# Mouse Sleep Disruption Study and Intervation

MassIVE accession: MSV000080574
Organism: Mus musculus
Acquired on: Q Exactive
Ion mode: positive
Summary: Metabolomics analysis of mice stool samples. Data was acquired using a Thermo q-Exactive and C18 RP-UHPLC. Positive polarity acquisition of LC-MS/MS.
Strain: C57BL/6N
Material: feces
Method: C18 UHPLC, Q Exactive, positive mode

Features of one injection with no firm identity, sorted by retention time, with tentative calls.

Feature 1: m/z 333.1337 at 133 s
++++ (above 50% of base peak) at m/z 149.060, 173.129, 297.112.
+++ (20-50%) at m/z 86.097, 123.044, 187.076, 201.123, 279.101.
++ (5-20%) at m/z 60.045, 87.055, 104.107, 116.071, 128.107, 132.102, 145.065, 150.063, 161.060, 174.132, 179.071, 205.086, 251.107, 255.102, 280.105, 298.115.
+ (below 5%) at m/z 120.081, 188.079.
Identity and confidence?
Mass differences fit 2 H2O to 297.112, 3 H2O to 279.101, C6H10O4 to 187.076. By mass alone: 116.071 C5H10NO2+, 104.107 C5H14NO+, 87.055 C3H7N2O+, 86.097 C5H12N+, 60.045 C2H6NO+. Often a marker: 86.097 (leucine or isoleucine immonium); isomers are possible. Ranked ion formulas (unconfirmed): C10H27N2O6P2+, score 0.09. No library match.

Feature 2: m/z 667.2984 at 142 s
++++ (above 50% of base peak) at m/z 142.086 [C7H12NO2+], 164.071 [C9H10NO2+], 182.081 [C9H12NO3+].
+++ (20-50%) at m/z 70.065 [C4H8N+], 72.081 [C4H10N+], 86.097 [C5H12N+], 124.076 [C7H10NO+], 140.071 [C7H10NO2+], 204.065 [C11H10NO3+], 313.118 [C17H17N2O4+].
++ (5-20%) at m/z 84.081 [C5H10N+], 110.060 [C6H8NO+], 120.081 [C8H10N+], 122.060 [C7H8NO+], 136.076 [C8H10NO+], 154.087 [C8H12NO2+], 174.055 [C10H8NO2+], 187.108 [C8H15N2O3+], 206.082 [C11H12NO3+], 305.149 [C16H21N2O4+], 323.160 [C16H23N2O5+], 331.128 [C17H19N2O5+], 345.144 [C18H21N2O5+].
Annotation?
Tentative composition C34H43N4O10+. A better scan would help confirm this.

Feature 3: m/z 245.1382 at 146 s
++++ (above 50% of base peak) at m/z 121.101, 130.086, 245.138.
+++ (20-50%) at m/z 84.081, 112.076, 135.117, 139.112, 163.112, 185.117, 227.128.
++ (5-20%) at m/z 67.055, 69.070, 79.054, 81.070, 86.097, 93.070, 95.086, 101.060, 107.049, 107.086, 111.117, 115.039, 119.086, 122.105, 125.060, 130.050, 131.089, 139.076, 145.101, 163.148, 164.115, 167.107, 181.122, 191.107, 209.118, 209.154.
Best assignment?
Mass differences fit H2O to 227.128, 3 H2O to 191.107, C2H4O2 to 185.117, CH2O2 + H2O to 181.122. By mass alone: 135.117 C10H15+, 115.039 C5H7O3+, 111.117 C8H15+, 107.086 C8H11+, 95.086 C7H11+, 93.070 C7H9+, 86.097 C5H12N+, 84.081 C5H10N+, 81.070 C6H9+, 79.054 C6H7+, 69.070 C5H9+, 67.055 C5H7+. Often a marker: 84.081 (lysine or pipecolate immonium); isomers are possible. No formula scored well. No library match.

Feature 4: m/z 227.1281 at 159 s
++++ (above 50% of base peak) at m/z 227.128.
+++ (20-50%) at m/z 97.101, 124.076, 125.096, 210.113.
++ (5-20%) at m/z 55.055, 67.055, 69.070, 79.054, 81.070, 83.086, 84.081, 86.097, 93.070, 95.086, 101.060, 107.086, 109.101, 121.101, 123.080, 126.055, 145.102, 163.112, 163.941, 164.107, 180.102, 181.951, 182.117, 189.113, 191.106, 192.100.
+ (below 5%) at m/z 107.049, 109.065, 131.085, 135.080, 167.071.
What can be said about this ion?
Mass differences fit 2 H2O to 191.106, CH2O2 + H2O to 163.112, C5H8O4 to 95.086, C6H10O4 to 81.070. By mass alone: 125.096 C8H13O+, 109.101 C8H13+, 107.086 C8H11+, 97.101 C7H13+, 95.086 C7H11+, 93.070 C7H9+, 86.097 C5H12N+, 84.081 C5H10N+, 83.086 C6H11+, 81.070 C6H9+, 79.054 C6H7+, 69.070 C5H9+, 67.055 C5H7+, 55.055 C4H7+. Often a marker: 86.097 (leucine or isoleucine immonium), 84.081 (lysine or pipecolate immonium); isomers are possible. No formula scored well. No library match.

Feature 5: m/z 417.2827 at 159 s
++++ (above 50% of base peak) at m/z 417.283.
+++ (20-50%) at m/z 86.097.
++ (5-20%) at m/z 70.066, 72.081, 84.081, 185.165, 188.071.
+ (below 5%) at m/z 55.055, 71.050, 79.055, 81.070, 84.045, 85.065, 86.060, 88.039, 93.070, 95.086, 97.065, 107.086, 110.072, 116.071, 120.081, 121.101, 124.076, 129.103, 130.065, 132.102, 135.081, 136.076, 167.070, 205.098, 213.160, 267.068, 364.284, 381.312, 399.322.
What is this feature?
By mass alone: 135.081 C9H11O+, 130.065 C9H8N+, 120.081 C8H10N+, 116.071 C5H10NO2+, 107.086 C8H11+, 95.086 C7H11+, 93.070 C7H9+, 88.039 C3H6NO2+, 86.097 C5H12N+, 86.060 C4H8NO+, 84.081 C5H10N+, 84.045 C4H6NO+, 81.070 C6H9+, 79.055 C6H7+, 72.081 C4H10N+, 70.066 C4H8N+, 55.055 C4H7+. Often a marker: 120.081 (phenylalanine immonium), 86.097 (leucine or isoleucine immonium), 84.081 (lysine or pipecolate immonium); isomers are possible. No formula scored well. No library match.

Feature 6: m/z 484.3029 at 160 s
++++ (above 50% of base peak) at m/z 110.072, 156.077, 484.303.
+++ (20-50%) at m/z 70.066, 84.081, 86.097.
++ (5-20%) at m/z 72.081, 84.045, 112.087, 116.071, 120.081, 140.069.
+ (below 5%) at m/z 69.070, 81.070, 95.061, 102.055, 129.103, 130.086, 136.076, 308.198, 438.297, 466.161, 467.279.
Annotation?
Ranked ion formulas (unconfirmed): C24H42N3O7+, score 0.67. Top candidate: [M+H]+ of C24H41N3O7. Assuming C24H42N3O7+: main product ions: 438.297 C23H40N3O5+, 308.198 C16H26N3O3+, 156.077 C6H10N3O2+, 136.076 C8H10NO+, 130.086 C6H12NO2+, 129.103 C6H13N2O+, 120.081 C8H10N+, 116.071 C5H10NO2+, 112.087 C5H10N3+, 110.072 C5H8N3+, 102.055 C4H8NO2+, 95.061 C5H7N2+, 86.097 C5H12N+, 84.081 C5H10N+, 84.045 C4H6NO+, 81.070 C6H9+, 72.081 C4H10N+, 70.066 C4H8N+, 69.070 C5H9+. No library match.

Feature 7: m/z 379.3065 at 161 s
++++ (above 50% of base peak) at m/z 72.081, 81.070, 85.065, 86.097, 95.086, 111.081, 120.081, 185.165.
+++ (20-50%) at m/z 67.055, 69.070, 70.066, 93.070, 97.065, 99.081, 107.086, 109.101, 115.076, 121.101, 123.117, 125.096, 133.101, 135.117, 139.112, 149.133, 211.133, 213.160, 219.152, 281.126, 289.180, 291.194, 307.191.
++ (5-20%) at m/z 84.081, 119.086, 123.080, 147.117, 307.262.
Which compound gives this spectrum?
By mass alone: 149.133 C11H17+, 147.117 C11H15+, 139.112 C9H15O+, 135.117 C10H15+, 133.101 C10H13+, 125.096 C8H13O+, 123.117 C9H15+, 120.081 C8H10N+, 119.086 C9H11+, 111.081 C7H11O+, 109.101 C8H13+, 107.086 C8H11+, 99.081 C6H11O+, 97.065 C6H9O+, 95.086 C7H11+, 93.070 C7H9+, 86.097 C5H12N+, 85.065 C5H9O+, 84.081 C5H10N+, 81.070 C6H9+, 72.081 C4H10N+, 70.066 C4H8N+, 69.070 C5H9+, 67.055 C5H7+. Often a marker: 120.081 (phenylalanine immonium), 86.097 (leucine or isoleucine immonium), 84.081 (lysine or pipecolate immonium); isomers are possible. Ranked ion formulas (unconfirmed): C21H39N4O2+, score 0.20. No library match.

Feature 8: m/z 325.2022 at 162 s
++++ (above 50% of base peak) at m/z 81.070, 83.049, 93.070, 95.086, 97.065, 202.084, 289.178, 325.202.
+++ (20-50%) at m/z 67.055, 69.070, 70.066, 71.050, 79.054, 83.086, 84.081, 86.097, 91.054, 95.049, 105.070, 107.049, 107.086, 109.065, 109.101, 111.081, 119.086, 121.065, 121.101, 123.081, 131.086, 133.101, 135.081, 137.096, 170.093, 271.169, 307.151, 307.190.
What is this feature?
By mass alone: 133.101 C10H13+, 131.086 C10H11+, 119.086 C9H11+, 111.081 C7H11O+, 109.101 C8H13+, 109.065 C7H9O+, 107.086 C8H11+, 105.070 C8H9+, 97.065 C6H9O+, 95.086 C7H11+, 93.070 C7H9+, 91.054 C7H7+, 86.097 C5H12N+, 84.081 C5H10N+, 83.086 C6H11+, 83.049 C5H7O+, 81.070 C6H9+, 79.054 C6H7+, 71.050 C4H7O+, 70.066 C4H8N+, 69.070 C5H9+, 67.055 C5H7+. Often a marker: 91.054 (benzyl or tropylium), 86.097 (leucine or isoleucine immonium), 84.081 (lysine or pipecolate immonium); isomers are possible. No formula scored well. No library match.

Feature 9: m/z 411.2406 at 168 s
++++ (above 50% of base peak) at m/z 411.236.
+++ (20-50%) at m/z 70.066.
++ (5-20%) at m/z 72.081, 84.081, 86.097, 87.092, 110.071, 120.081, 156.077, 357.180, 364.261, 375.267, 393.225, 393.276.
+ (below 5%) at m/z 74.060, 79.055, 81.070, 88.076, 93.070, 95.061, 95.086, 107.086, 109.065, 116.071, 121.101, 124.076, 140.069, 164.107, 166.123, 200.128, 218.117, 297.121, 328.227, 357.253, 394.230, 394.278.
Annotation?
By mass alone: 164.107 C10H14NO+, 124.076 C7H10NO+, 120.081 C8H10N+, 116.071 C5H10NO2+, 95.086 C7H11+, 95.061 C5H7N2+, 93.070 C7H9+, 88.076 C4H10NO+, 87.092 C4H11N2+, 86.097 C5H12N+, 84.081 C5H10N+, 81.070 C6H9+, 79.055 C6H7+, 74.060 C3H8NO+, 72.081 C4H10N+, 70.066 C4H8N+. Often a marker: 120.081 (phenylalanine immonium), 86.097 (leucine or isoleucine immonium), 84.081 (lysine or pipecolate immonium); isomers are possible. No formula scored well. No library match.

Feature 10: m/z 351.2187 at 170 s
++++ (above 50% of base peak) at m/z 297.185 [C20H25O2+ (loss of 3 H2O)], 315.196 [C20H27O3+ (loss of 2 H2O)].
+++ (20-50%) at m/z 81.070 [C6H9+], 196.097, 215.180 [C16H23+ (loss of C4H8O5)], 269.190 [C19H25O+ (loss of CH6O4)], 316.198.
++ (5-20%) at m/z 84.081, 86.097, 93.070 [C7H9+], 95.086 [C7H11+], 105.070 [C8H9+], 107.086 [C8H11+], 120.081, 121.101, 124.076, 133.101 [C10H13+], 138.092, 145.101 [C11H13+], 152.071, 157.101 [C12H13+ (loss of C8H18O5)], 159.117 [C12H15+ (loss of C8H16O5)], 168.102, 182.082, 213.164 [C16H21+ (loss of C4H10O5)], 214.108, 216.183, 233.118 [C14H17O3+ (loss of C6H14O2)], 251.180 [C19H23+ (loss of CH8O5)], 252.184, 253.195 [C19H25+ (loss of CH6O5)], 259.133, 270.194, 286.180, 298.189, 304.191.
Which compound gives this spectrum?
Ion C20H31O5+, likely [M+H]+ of C20H30O5; structure open.
Chance of each structure for C20H30O5 [M+H]+: Andrographolide, C=C1CCC2C(C)(CO)C(O)CCC2(C)C1CC=C1C(=O)OCC1O (11%); CC1C2=CC(=O)OC2(O)CC2C1C(O)CC1C(C)(CO)CCCC21C (4%); something else (85%)

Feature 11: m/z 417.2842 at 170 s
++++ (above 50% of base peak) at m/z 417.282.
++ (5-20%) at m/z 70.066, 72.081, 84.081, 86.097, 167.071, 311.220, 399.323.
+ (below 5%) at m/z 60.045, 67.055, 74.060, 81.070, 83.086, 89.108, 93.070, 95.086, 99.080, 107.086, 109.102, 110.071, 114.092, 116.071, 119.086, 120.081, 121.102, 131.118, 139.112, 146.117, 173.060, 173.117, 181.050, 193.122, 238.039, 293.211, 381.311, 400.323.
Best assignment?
By mass alone: 120.081 C8H10N+, 119.086 C9H11+, 116.071 C5H10NO2+, 114.092 C6H12NO+, 109.102 C8H13+, 107.086 C8H11+, 95.086 C7H11+, 93.070 C7H9+, 89.108 C4H13N2+, 86.097 C5H12N+, 84.081 C5H10N+, 83.086 C6H11+, 81.070 C6H9+, 74.060 C3H8NO+, 72.081 C4H10N+, 70.066 C4H8N+, 67.055 C5H7+, 60.045 C2H6NO+. Often a marker: 86.097 (leucine or isoleucine immonium), 84.081 (lysine or pipecolate immonium), 70.066 (proline immonium); isomers are possible. No formula scored well. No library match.

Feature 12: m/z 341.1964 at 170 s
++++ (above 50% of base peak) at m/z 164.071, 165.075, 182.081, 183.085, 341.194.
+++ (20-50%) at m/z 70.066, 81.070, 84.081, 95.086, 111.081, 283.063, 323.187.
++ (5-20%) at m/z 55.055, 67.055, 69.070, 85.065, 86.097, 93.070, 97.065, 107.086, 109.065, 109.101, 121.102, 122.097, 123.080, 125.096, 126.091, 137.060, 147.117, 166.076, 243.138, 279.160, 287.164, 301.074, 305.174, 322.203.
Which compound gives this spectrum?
Mass differences fit H2O to 323.187, 2 H2O to 305.174, 3 H2O to 287.164. By mass alone: 147.117 C11H15+, 125.096 C8H13O+, 122.097 C8H12N+, 111.081 C7H11O+, 109.101 C8H13+, 109.065 C7H9O+, 107.086 C8H11+, 95.086 C7H11+, 93.070 C7H9+, 86.097 C5H12N+, 85.065 C5H9O+, 84.081 C5H10N+, 81.070 C6H9+, 70.066 C4H8N+, 69.070 C5H9+, 67.055 C5H7+, 55.055 C4H7+. Often a marker: 86.097 (leucine or isoleucine immonium), 84.081 (lysine or pipecolate immonium), 70.066 (proline immonium); isomers are possible. No formula scored well. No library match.

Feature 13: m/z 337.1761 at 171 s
++++ (above 50% of base peak) at m/z 164.071 [C9H10NO2+ (loss of C8H15NO3)], 182.081 [C9H12NO3+ (loss of C8H13NO2)].
++ (5-20%) at m/z 124.076 [C7H10NO+], 136.076 [C8H10NO+], 165.075, 183.085.
Best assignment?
Tentative composition C17H25N2O5+. Another ion of the same compound would help confirm this.

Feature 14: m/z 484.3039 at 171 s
++++ (above 50% of base peak) at m/z 110.072 [C5H8N3+], 484.302 [C24H42N3O7+ (precursor)].
+++ (20-50%) at m/z 156.077 [C6H10N3O2+].
++ (5-20%) at m/z 70.066 [C4H8N+], 84.081 [C5H10N+], 86.097 [C5H12N+], 95.061 [C5H7N2+], 126.022, 140.068, 206.118 [C12H16NO2+], 318.218 [C18H28N3O2+ (loss of C6H14O5)], 336.228 [C18H30N3O3+ (loss of C6H12O4)], 384.214 [C18H30N3O6+ (loss of C6H12O)], 438.298 [C23H40N3O5+ (loss of CH2O2)].
+ (below 5%) at m/z 67.055 [C5H7+], 69.070 [C5H9+], 72.081 [C4H10N+], 81.070 [C6H9+], 83.061 [C4H7N2+], 93.070 [C7H9+], 95.086 [C7H11+], 107.049 [C7H7O+], 109.101 [C8H13+], 111.075, 112.087 [C5H10N3+], 116.071 [C5H10NO2+], 120.081 [C8H10N+], 125.096 [C8H13O+], 157.080, 175.119, 207.122, 277.191 [C16H25N2O2+], 293.211 [C18H29O3+ (loss of C6H13N3O4)], 312.193, 439.299, 466.285.
Best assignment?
Tentative composition C24H42N3O7+. A better scan would help confirm this.

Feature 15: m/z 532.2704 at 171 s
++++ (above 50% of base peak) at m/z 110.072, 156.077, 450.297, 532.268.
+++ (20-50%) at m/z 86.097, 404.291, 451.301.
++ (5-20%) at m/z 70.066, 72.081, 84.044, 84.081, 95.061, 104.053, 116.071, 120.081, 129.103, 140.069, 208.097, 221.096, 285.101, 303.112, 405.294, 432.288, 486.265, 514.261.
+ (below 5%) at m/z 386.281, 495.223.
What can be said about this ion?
Mass differences fit CH2O2 to 486.265. By mass alone: 129.103 C6H13N2O+, 120.081 C8H10N+, 116.071 C5H10NO2+, 95.061 C5H7N2+, 86.097 C5H12N+, 84.081 C5H10N+, 84.044 C4H6NO+, 72.081 C4H10N+, 70.066 C4H8N+. Often a marker: 86.097 (leucine or isoleucine immonium), 70.066 (proline immonium); isomers are possible. No formula scored well. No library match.

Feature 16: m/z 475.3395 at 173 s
++++ (above 50% of base peak) at m/z 84.081 [C5H10N+], 293.211, 311.221 [C18H31O4+ (loss of C6H16N2O3)].
+++ (20-50%) at m/z 128.071 [C6H10NO2+], 130.086 [C6H12NO2+], 147.113 [C6H15N2O2+], 211.133 [C12H19O3+], 271.202 [C14H27N2O3+], 294.214.
++ (5-20%) at m/z 70.066 [C4H8N+], 71.086 [C5H11+], 72.081 [C4H10N+], 86.097 [C5H12N+], 99.081 [C6H11O+], 109.101 [C8H13+], 120.081 [C8H10N+], 139.112 [C9H15O+], 151.112 [C10H15O+], 155.107 [C9H15O2+], 165.128 [C11H17O+], 173.117 [C9H17O3+], 189.125 [C8H17N2O3+], 193.123 [C12H17O2+], 195.138 [C12H19O2+], 223.134 [C13H19O3+], 272.205, 275.201, 312.224, 343.223 [C17H31N2O5+ (loss of C7H16O2)], 457.329 [C24H45N2O6+ (loss of H2O)], 475.338 [C24H47N2O7+ (precursor)].
+ (below 5%) at m/z 93.070 [C7H9+], 95.086 [C7H11+], 128.107 [C7H14NO+], 163.112 [C11H15O+], 191.106 [C12H15O2+].
What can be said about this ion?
Tentative composition C24H47N2O7+.
